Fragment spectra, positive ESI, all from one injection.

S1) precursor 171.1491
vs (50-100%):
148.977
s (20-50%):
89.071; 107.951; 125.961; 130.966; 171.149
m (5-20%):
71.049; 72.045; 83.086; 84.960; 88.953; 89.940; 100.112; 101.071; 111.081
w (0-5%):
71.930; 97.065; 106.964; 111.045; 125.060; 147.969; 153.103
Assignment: Best ion formula, uncertain: C9H19N2O+. Much of the strong signal is not assigned to this ion. Observed at 0.8 min.

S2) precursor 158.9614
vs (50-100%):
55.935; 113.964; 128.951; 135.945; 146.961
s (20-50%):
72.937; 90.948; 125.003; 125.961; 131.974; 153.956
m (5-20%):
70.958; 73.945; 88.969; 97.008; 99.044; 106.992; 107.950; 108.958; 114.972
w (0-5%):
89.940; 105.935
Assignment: Likely inorganic or metal-containing ion. Observed at 0.8 min.

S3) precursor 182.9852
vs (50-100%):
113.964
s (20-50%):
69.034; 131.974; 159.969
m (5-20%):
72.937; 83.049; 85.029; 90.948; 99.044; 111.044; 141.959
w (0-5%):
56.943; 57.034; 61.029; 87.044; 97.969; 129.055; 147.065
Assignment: Likely inorganic or metal-containing ion. Observed at 0.9 min.

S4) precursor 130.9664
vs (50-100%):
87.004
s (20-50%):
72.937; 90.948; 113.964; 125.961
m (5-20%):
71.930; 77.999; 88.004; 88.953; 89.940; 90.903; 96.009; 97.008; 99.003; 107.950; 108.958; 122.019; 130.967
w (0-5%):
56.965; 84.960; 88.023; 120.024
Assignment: Reads as iron adduct ion (FeC2H5NO2+). Observed at 0.9 min.

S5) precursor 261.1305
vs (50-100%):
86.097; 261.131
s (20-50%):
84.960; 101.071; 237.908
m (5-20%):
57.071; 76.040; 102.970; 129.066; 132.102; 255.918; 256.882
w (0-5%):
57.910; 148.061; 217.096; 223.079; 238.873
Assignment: Fragments with one fitting formula: 132.102 C6H14NO2+, 101.071 C4H9N2O+, 86.097 C5H12N+, 57.071 C4H9+. Commonly read as 86.097 (leucine or isoleucine immonium), though other structures fit. Observed at 0.8 min.

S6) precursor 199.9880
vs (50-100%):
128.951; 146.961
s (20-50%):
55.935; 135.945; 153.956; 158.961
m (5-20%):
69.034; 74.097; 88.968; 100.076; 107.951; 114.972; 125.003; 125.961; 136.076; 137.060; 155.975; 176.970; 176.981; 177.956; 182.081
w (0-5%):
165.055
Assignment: Likely inorganic or metal-containing ion. Observed at 0.9 min.

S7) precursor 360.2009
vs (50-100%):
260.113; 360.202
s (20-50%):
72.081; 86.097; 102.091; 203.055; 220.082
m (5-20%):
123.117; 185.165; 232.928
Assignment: Best ion formula, uncertain: C17H30NO7+. A better scan would help confirm this. Observed at 0.8 min.
Annotated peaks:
- 360.202 C17H30NO7+ (precursor)
- 260.113 C11H18NO6+ (C6H12O lost)
- 220.082 C8H14NO6+ (C9H16O lost)
- 203.055 C8H11O6+ (C9H19NO lost)
- 123.117 C9H15+
- 102.091 C5H12NO+
- 86.097 C5H12N+
- 72.081 C4H10N+

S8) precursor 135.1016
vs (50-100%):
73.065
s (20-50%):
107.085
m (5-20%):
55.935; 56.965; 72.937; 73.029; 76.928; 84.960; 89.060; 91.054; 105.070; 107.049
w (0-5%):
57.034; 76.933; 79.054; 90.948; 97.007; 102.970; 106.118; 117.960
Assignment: Tentatively 2-(2-Ethoxyethoxy)ethanol, CCOCCOCCO (C6H14O3, [M+H]+). Likely class: Organooxygen compounds. Observed at 0.9 min.
Annotated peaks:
- 89.060 C4H9O2+ (C2H6O lost)
- 73.065 C4H9O+ (C2H6O2 lost)
- 73.029 C3H5O2+ (C3H10O lost)
Possible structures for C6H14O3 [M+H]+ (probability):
- 2-(2-Ethoxyethoxy)ethanol, CCOCCOCCO 0.64
- not listed 0.36

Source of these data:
Source given for the study: environmental samples
Mass spectrometer: Q Exactive
Preparation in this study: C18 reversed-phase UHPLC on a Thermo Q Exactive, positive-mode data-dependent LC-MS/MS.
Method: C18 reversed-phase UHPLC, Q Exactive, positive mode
Study: EMP 500 Metabolomics
Repository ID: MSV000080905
